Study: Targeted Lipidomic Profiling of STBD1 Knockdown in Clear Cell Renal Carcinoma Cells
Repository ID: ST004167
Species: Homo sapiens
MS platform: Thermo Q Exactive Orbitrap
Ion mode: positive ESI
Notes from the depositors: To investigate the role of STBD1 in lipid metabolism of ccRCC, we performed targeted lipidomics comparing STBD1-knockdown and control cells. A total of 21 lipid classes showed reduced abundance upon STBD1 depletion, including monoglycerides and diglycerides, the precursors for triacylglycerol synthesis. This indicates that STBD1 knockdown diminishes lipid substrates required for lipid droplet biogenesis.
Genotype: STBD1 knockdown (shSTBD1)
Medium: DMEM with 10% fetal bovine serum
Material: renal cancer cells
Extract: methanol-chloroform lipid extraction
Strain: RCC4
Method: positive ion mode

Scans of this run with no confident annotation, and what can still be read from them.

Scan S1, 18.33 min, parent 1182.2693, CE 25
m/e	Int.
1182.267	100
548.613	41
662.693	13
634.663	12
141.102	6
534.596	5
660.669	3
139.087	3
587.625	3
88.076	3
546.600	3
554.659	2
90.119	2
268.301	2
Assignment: Low-mass fragments fit 139.087 C7H11N2O+, 88.076 C4H10NO+.

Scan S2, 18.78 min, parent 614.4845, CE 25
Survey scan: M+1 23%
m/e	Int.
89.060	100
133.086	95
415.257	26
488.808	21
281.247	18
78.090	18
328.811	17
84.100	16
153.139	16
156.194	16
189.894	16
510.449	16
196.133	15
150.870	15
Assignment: Best ion formula, uncertain: C31H68NO10+.

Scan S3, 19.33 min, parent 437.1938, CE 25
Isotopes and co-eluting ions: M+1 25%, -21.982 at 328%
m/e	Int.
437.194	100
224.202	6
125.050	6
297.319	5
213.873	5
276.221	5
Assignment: Best ion formula, uncertain: C24H30NaO6+. This ion alone may not settle the call.

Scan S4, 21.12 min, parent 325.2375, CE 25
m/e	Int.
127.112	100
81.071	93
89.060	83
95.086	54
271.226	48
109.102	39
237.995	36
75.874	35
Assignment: Best ion formula, uncertain: C19H33O4+. Estimated probability 0.59. The spectrum may be mixed.
Possible structures for C19H32O4 [M+H]+ (probability): 1-Acetoxy-2-hydroxy-16-heptadecyn-4-one, C#CCCCCCCCCCCCC(=O)CC(O)COC(C)=O (0.43); other (0.57)
Peak formulas, by exact mass: m/z 81.071 C6H9+; m/z 95.086 C7H11+; m/z 109.102 C8H13+; m/z 127.112 C8H15O+ loss of C11H18O3

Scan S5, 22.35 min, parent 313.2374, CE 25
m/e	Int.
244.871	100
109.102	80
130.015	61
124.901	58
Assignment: Best ion formula, uncertain: C18H33O4+. Much of the strong signal is not assigned to this ion. The spectrum may be mixed.
